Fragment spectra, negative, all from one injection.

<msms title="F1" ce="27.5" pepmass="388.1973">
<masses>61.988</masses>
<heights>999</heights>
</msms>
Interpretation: Best ion formula, uncertain: C18H30NO8-. (p = 0.56).

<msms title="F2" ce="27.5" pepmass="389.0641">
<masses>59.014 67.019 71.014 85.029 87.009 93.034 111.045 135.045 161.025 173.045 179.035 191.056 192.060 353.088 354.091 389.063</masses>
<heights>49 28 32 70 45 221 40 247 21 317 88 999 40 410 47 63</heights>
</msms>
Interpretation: Losses from the precursor: HCl to 353.088. Fragments: 353.088 C16H17O9-, 191.056 C7H11O6-. Tentatively Chlorogenic Acid, O=C(C=Cc1ccc(O)c(O)c1)OC1CC(O)(C(=O)O)CC(O)C1O (C16H18O9, [M+Cl]-). Likely class: Organooxygen compounds. (p = 0.55).
Possible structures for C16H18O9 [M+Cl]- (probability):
Chlorogenic Acid, O=C(C=Cc1ccc(O)c(O)c1)OC1CC(O)(C(=O)O)CC(O)C1O (55%)
Cryptochlorogenic acid, O=C(C=Cc1ccc(O)c(O)c1)OC1C(O)CC(O)(C(=O)O)CC1O (14%)
1-Caffeoylquinic acid, O=C(C=Cc1ccc(O)c(O)c1)OC1(C(=O)O)CC(O)C(O)C(O)C1 (8%)
O=C(C=Cc1ccc(O)c(O)c1)OC(=O)C1(O)CC(O)C(O)C(O)C1 (7%)
not listed (16%)

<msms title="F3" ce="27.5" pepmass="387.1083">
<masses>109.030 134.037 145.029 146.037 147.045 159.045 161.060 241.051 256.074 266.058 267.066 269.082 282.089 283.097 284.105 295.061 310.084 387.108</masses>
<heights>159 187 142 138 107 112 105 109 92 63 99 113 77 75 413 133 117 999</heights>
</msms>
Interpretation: Losses from the precursor: C6H10O4 to 241.051. Main product ions: 145.029 C9H5O2-, 109.030 C6H5O2-. Tentatively COc1cc(C2C(C(=O)O)C(C(=O)O)C2c2ccc(O)c(OC)c2)ccc1O or a related isomer (C20H20O8, [M-H]-). (p = 0.51).
Possible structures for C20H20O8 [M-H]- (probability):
COc1cc(C2C(C(=O)O)C(C(=O)O)C2c2ccc(O)c(OC)c2)ccc1O (28%)
COc1cc(C2C(C(=O)O)C(c3ccc(O)c(OC)c3)C2C(=O)O)ccc1O (25%)
COc1cc(C2OC(O)C3C(c4ccc(O)c(OC)c4)OC(=O)C23)ccc1O (5%)
COc1cc(C2c3cc(O)c(OC)cc3C(CC(=O)O)C2C(=O)O)ccc1O (4%)
not listed (38%)

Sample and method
Study organism: Coffea arabica
Instrument: Q Exactive
Data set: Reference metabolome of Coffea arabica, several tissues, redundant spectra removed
